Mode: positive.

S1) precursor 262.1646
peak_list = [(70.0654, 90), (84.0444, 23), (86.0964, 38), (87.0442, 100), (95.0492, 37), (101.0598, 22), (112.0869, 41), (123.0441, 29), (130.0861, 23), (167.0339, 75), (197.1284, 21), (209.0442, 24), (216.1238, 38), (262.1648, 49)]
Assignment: A weak lead: CAR 5:0;O, C12H23NO5, [M+H]+. This scan alone may not settle the call. (p = 0.52). Retention time: 30 s.
Annotated peaks: m/z 70.0654 C4H8N+ (C8H16O5 lost); m/z 84.0444 C4H6NO+ (C8H18O4 lost); m/z 86.0964 C5H12N+ (C7H12O5 lost); m/z 87.0442 C4H7O2+ (C8H17NO3 lost); m/z 95.0492 C6H7O+ (C6H17NO4 lost); m/z 101.0598 C5H9O2+ (C7H15NO3 lost); m/z 123.0441 C7H7O2+ (C5H17NO3 lost); m/z 130.0861 C6H12NO2+ (C6H12O3 lost); m/z 216.1238 C10H18NO4+ (C2H6O lost); m/z 262.1648 precursor

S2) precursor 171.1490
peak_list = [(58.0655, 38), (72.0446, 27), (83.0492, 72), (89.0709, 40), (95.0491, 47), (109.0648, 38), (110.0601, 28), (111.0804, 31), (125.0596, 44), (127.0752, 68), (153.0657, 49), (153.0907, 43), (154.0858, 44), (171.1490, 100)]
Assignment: C9H19N2O+; most likely C9H18N2O as [M+H]+. No structure assigned. Retention time: 23 s.

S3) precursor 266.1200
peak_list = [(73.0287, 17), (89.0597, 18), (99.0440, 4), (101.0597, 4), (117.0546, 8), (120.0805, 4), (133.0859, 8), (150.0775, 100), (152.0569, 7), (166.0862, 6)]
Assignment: Low-mass fragments fit 150.0775 C6H8N5+, 89.0597 C4H9O2+, 73.0287 C3H5O2+. Retention time: 29 s.

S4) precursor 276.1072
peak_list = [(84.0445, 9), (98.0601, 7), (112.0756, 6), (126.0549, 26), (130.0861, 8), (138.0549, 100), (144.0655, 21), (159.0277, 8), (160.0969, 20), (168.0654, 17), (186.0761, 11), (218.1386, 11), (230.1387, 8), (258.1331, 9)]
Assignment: [M+H-H2O]+ of C11H19NO8; best candidate, uncertain: N-Acetylmuramic Acid, CC(=O)NC1C(O)OC(CO)C(O)C1OC(C)C(=O)O. (p = 0.70). Retention time: 24 s.
Annotated peaks: m/z 84.0445 C4H6NO+ (C7H12O6 lost); m/z 98.0601 C5H8NO+ (C6H10O6 lost); m/z 112.0756 C6H10NO+ (C5H8O6 lost); m/z 126.0549 C6H8NO2+ (C5H10O5 lost); m/z 130.0861 C6H12NO2+ (C5H6O5 lost); m/z 138.0549 C7H8NO2+ (C4H10O5 lost); m/z 144.0655 C6H10NO3+ (C5H8O4 lost); m/z 160.0969 C7H14NO3+ (C4H4O4 lost); m/z 168.0654 C8H10NO3+ (C3H8O4 lost); m/z 186.0761 C8H12NO4+ (C3H6O3 lost)
Possible structures (probability): N-Acetylmuramic Acid, CC(=O)NC1C(O)OC(CO)C(O)C1OC(C)C(=O)O as [M+H-H2O]+, p=0.70; CC(O)=NC1C2OCC(O2)C(O)C1OC(C)C(=O)O as [M+H]+, p=0.17; none of these, p=0.13

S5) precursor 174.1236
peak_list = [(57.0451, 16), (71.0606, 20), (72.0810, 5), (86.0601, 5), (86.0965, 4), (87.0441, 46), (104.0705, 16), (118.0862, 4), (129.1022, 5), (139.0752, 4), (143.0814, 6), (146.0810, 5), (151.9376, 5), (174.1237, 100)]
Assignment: C7H16N3O2+; most likely C7H15N3O2 as [M+H]+. No structure assigned. Class: Carboxylic acids and derivatives. (p = 0.90). Retention time: 23 s.
Annotated peaks: m/z 57.0451 C2H5N2+ (C5H11NO2 lost); m/z 71.0606 C3H7N2+ (C4H9NO2 lost); m/z 72.0810 C4H10N+ (C3H6N2O2 lost); m/z 86.0601 C4H8NO+ (C3H8N2O lost); m/z 86.0965 C5H12N+ (C2H4N2O2 lost); m/z 87.0441 C4H7O2+ (C3H9N3 lost); m/z 104.0705 C4H10NO2+ (C3H6N2 lost); m/z 118.0862 C5H12NO2+ (C2H4N2 lost); m/z 129.1022 C6H13N2O+ (CH3NO lost); m/z 143.0814 C6H11N2O2+ (CH5N lost); m/z 174.1237 precursor
Possible structures for C7H15N3O2 [M+H]+ (probability): CN=C(NC)NCCCC(=O)O (in silico), p=0.22; none of these, p=0.78

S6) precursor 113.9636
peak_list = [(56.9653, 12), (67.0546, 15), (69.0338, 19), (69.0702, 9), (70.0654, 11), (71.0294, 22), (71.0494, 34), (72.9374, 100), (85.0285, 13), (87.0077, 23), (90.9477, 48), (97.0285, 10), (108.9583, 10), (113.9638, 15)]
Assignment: Reads as iron adduct ion (FeC2H4NO+). This scan alone may not settle the call. (p = 0.95). Retention time: 28 s.

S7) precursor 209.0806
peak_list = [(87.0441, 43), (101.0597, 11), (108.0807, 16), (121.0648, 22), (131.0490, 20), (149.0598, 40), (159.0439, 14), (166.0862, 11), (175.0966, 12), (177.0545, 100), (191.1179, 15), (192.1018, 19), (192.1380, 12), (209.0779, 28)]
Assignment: C11H13O4+; most likely C11H12O4 as [M+H]+. No structure assigned. (p = 0.84). Retention time: 27 s.
Annotated peaks: m/z 87.0441 C4H7O2+ (C7H6O2 lost); m/z 101.0597 C5H9O2+ (C6H4O2 lost); m/z 121.0648 C8H9O+ (C3H4O3 lost); m/z 131.0490 C9H7O+ (C2H6O3 lost); m/z 149.0598 C9H9O2+ (C2H4O2 lost); m/z 159.0439 C10H7O2+ (CH6O2 lost); m/z 177.0545 C10H9O3+ (CH4O lost)

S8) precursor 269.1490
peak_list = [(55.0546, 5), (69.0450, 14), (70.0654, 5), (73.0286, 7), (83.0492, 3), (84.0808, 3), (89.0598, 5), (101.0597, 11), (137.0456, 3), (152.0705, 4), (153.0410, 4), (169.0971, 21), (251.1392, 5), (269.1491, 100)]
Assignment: C13H21N2O4+; most likely C13H20N2O4 as [M+H]+. No structure assigned. This scan alone may not settle the call. (p = 0.77). Retention time: 29 s.
Annotated peaks: m/z 55.0546 C4H7+; m/z 69.0450 C3H5N2+; m/z 70.0654 C4H8N+ (C9H13NO4 lost); m/z 73.0286 C3H5O2+ (C10H16N2O2 lost); m/z 83.0492 C5H7O+ (C8H14N2O3 lost); m/z 84.0808 C5H10N+ (C8H11NO4 lost); m/z 89.0598 C4H9O2+ (C9H12N2O2 lost); m/z 101.0597 C5H9O2+ (C8H12N2O2 lost); m/z 152.0705 C8H10NO2+ (C5H11NO2 lost); m/z 169.0971 C8H13N2O2+ (C5H8O2 lost); m/z 251.1392 C13H19N2O3+ (H2O lost); m/z 269.1491 precursor

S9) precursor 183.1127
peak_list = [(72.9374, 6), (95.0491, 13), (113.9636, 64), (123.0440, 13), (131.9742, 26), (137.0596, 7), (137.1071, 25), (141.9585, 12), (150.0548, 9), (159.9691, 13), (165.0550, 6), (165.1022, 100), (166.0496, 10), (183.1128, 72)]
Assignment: C9H15N2O2+; most likely C9H14N2O2 as [M+H]+. No structure assigned. This scan alone may not settle the call. (p = 0.76). Retention time: 27 s.
Annotated peaks: m/z 95.0491 C6H7O+ (C3H8N2O lost); m/z 123.0440 C7H7O2+ (C2H8N2 lost); m/z 137.0596 C8H9O2+ (CH6N2 lost); m/z 137.1071 C8H13N2+ (CH2O2 lost); m/z 165.1022 C9H13N2O+ (H2O lost); m/z 183.1128 precursor

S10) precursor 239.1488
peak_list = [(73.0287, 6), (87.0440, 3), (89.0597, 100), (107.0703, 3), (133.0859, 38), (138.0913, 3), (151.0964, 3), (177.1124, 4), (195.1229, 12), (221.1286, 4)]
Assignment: Likely pentaethylene glycol, OCCOCCOCCOCCOCCO (C10H22O6, [M+H]+). Class: Organooxygen compounds. (p = 0.86). Retention time: 29 s.
Annotated peaks: m/z 73.0287 C3H5O2+ (C7H18O4 lost); m/z 89.0597 C4H9O2+ (C6H14O4 lost); m/z 133.0859 C6H13O3+ (C4H10O3 lost); m/z 177.1124 C8H17O4+ (C2H6O2 lost); m/z 195.1229 C8H19O5+ (C2H4O lost)
Possible structures for C10H22O6 [M+H]+ (probability): pentaethylene glycol, OCCOCCOCCOCCOCCO, p=0.86; none of these, p=0.14

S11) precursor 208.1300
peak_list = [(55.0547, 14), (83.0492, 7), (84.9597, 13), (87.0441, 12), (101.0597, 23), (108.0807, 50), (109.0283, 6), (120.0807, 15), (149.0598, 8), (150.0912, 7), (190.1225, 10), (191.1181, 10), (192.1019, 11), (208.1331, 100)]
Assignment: Low-mass fragments fit 150.0912 C9H12NO+, 101.0597 C5H9O2+, 87.0441 C4H7O2+, 83.0492 C5H7O+, 55.0547 C4H7+. Retention time: 30 s.

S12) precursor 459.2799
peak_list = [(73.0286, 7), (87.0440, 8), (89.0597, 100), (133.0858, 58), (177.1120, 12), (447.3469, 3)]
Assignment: [M+H]+ of C20H42O11; best candidate, uncertain: decaethylene glycol, OCCOCCOCCOCCOCCOCCOCCOCCOCCOCCO. (p = 0.67). Retention time: 22 s.
Annotated peaks: m/z 73.0286 C3H5O2+; m/z 87.0440 C4H7O2+; m/z 89.0597 C4H9O2+; m/z 133.0858 C6H13O3+; m/z 177.1120 C8H17O4+
Possible structures for C20H42O11 [M+H]+ (probability): decaethylene glycol, OCCOCCOCCOCCOCCOCCOCCOCCOCCOCCO, p=0.67; none of these, p=0.33

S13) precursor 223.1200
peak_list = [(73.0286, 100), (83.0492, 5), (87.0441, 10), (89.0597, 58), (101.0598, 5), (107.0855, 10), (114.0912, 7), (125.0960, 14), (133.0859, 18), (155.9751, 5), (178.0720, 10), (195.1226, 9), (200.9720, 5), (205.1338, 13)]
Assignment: Low-mass fragments fit 114.0912 C6H12NO+, 107.0855 C8H11+, 101.0598 C5H9O2+, 89.0597 C4H9O2+, 87.0441 C4H7O2+, 73.0286 C3H5O2+. Retention time: 25 s.

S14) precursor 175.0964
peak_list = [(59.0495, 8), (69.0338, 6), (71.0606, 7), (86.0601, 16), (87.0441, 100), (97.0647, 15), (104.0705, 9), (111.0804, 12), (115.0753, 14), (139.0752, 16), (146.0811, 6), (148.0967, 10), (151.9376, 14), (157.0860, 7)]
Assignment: C8H15O4+; most likely C8H14O4 as [M+H]+. No structure assigned. (p = 0.82). Retention time: 25 s.
Annotated peaks: m/z 59.0495 C3H7O+ (C5H8O3 lost); m/z 69.0338 C4H5O+ (C4H10O3 lost); m/z 87.0441 C4H7O2+ (C4H8O2 lost); m/z 97.0647 C6H9O+ (C2H6O3 lost); m/z 111.0804 C7H11O+ (CH2O2 + H2O lost); m/z 115.0753 C6H11O2+ (C2H4O2 lost); m/z 139.0752 C8H11O2+ (2 H2O lost); m/z 157.0860 C8H13O3+ (H2O lost)

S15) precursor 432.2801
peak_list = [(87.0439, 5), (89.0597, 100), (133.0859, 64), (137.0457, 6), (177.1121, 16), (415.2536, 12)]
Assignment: Likely Nonaethylene glycol, OCCOCCOCCOCCOCCOCCOCCOCCOCCO (C18H38O10, [M+NH4]+). Class: Organooxygen compounds. (p = 0.88). Retention time: 23 s.
Annotated peaks: m/z 87.0439 C4H7O2+; m/z 89.0597 C4H9O2+; m/z 133.0859 C6H13O3+; m/z 177.1121 C8H17O4+; m/z 415.2536 C18H39O10+ (NH3 lost)
Possible structures for C18H38O10 [M+NH4]+ (probability): Nonaethylene glycol, OCCOCCOCCOCCOCCOCCOCCOCCOCCO, p=0.88; none of these, p=0.12

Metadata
Source given for the study: environmental samples
MS platform: Q Exactive
Preparation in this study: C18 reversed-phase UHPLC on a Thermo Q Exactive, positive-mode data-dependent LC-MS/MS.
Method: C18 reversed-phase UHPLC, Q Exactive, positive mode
Dataset: EMP 500 Metabolomics
Keywords: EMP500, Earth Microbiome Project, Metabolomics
